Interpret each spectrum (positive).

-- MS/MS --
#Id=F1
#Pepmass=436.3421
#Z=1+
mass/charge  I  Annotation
57.0702  43  C4H9+
71.0856  100  C5H11+
85.1014  59  C6H13+
127.1483  9  C9H19+
149.0235  74  C8H5O3+
167.0340  7  C8H7O4+
293.1740  2
Result: Likely Diisononyl phthalate, CC(C)CCCCCCOC(=O)c1ccccc1C(=O)OCCCCCCC(C)C or a close isomer (C26H42O4, [M+NH4]+). (p = 0.76). RT 8 s.
Candidates for C26H42O4 [M+NH4]+, with the chance of each: Diisononyl phthalate, CC(C)CCCCCCOC(=O)c1ccccc1C(=O)OCCCCCCC(C)C: 76%; Bis(3,5,5-trimethylhexyl) phthalate, CC(CCOC(=O)c1ccccc1C(=O)OCCC(C)CC(C)(C)C)CC(C)(C)C: 6%; Dinonyl phthalate, CCCCCCCCCOC(=O)c1ccccc1C(=O)OCCCCCCCCC: 4%; not listed: 14%

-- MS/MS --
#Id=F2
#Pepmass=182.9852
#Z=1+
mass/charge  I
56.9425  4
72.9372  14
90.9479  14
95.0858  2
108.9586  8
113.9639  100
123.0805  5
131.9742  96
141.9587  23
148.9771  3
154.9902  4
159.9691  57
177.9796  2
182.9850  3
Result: Likely inorganic or metal-containing ion. (p = 0.80). RT 9 s.

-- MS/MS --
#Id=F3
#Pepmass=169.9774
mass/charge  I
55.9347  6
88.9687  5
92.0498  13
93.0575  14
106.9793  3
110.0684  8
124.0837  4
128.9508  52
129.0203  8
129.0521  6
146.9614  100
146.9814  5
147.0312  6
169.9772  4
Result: Likely inorganic or metal-containing ion. (p = 0.80). RT 8 s.

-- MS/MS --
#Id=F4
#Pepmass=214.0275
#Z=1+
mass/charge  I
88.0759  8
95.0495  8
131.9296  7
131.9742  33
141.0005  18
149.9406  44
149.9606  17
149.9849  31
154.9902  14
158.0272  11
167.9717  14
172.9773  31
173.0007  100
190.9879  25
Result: Likely inorganic or metal-containing ion. (p = 0.80). RT 12 s.

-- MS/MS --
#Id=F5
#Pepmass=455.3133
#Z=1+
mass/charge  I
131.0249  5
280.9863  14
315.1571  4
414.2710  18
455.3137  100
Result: The ion is C27H44NaO4+. This ion alone may not settle the call. RT 30 s.

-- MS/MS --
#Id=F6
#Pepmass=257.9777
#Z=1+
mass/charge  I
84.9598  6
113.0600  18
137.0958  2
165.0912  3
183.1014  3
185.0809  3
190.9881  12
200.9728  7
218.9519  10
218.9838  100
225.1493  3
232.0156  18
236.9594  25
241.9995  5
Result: Reads as calcium adduct ion (CaC10H6N2O2S+). (p = 0.60). RT 37 s.

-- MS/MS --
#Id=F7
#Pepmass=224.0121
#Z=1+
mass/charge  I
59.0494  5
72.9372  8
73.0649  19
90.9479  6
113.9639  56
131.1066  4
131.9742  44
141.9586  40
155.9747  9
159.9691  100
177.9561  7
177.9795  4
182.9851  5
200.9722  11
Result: Likely inorganic or metal-containing ion. (p = 0.80). RT 21 s.

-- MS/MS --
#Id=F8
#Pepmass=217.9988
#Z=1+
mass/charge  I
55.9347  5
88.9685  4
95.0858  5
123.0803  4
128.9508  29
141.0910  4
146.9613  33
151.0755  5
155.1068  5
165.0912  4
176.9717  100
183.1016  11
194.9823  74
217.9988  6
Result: Likely inorganic or metal-containing ion. (p = 0.80). RT 8 s.

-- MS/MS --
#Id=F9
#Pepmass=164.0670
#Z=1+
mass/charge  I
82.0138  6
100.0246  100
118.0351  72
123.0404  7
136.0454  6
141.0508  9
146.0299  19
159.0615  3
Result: Reads as magnesium adduct ion (MgC6H10N3O+). (p = 0.65). RT 36 s.

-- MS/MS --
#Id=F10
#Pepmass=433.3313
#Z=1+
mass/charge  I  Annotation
57.0701  57  C4H9+
71.0856  100  C5H11+
85.1014  77  C6H13+
99.1172  4
127.1482  3
141.1637  2
149.0235  71  C8H5O3+
167.0340  5  C8H7O4+
Result: Ion C27H45O4+, likely [M+H]+ of C27H44O4; structure open. Class: Benzene and substituted derivatives. (p = 0.92). RT 9 s.
Candidates for C27H44O4 [M+H]+, with the chance of each: CC(C)CCCCCCCOC(=O)c1ccccc1C(=O)OCCCCCCC(C)C: 14%; 2-O-decyl 1-O-nonyl benzene-1,2-dicarboxylate, CCCCCCCCCCOC(=O)c1ccccc1C(=O)OCCCCCCCCC: 9%; not listed: 77%

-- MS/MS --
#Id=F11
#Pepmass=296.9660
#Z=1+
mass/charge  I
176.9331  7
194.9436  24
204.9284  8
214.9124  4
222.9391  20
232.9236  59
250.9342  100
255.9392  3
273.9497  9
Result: Likely inorganic or metal-containing ion. (p = 0.80). RT 37 s.

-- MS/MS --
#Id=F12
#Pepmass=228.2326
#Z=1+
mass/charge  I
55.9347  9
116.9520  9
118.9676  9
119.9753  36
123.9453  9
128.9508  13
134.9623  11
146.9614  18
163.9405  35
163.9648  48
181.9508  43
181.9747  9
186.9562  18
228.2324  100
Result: Tentative composition C14H30NO+. This spectrum alone may not be enough to confirm it. Some main peaks are unassigned, so the spectrum may be mixed. RT 8 s.

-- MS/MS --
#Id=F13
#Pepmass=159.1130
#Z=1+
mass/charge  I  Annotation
70.0288  5  C3H4NO+
72.0444  100  C3H6NO+
81.0699  3
85.0286  5  C4H5O2+
95.0858  21
99.0808  3
113.0964  3
114.0552  45  C5H8NO2+
117.9597  3
123.0804  3
135.9699  3
141.0909  5
146.9613  4
159.1127  22  C7H15N2O2+ precursor
Result: Tentatively N,N-dimethylmorpholine-4-carboxamide, CN(C)C(=O)N1CCOCC1 (C7H14N2O2, [M+H]+). (p = 0.59). RT 20 s.
Candidates for C7H14N2O2 [M+H]+, with the chance of each: N,N-dimethylmorpholine-4-carboxamide, CN(C)C(=O)N1CCOCC1: 59%; not listed: 41%

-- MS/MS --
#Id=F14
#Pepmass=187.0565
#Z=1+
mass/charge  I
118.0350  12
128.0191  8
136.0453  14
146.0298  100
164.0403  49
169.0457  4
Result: Reads as magnesium adduct ion (MgC5H11N2O4+). (p = 0.79). RT 37 s.

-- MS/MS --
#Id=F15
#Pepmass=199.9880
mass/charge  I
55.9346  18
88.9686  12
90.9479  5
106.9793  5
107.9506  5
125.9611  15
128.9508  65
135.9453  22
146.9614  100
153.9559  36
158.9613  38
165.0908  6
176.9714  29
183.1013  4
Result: Likely inorganic or metal-containing ion. (p = 0.80). RT 19 s.

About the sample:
MS platform: Q Exactive
Study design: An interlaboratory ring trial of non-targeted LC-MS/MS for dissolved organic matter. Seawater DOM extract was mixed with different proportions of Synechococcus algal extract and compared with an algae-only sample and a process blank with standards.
Run type: blank
Method: positive mode, Q Exactive, MS2 DDA
Title: DOM LCMS Interlab Ring Trial - Lab 2
Tags: Interlab DOM LCMS ring trial
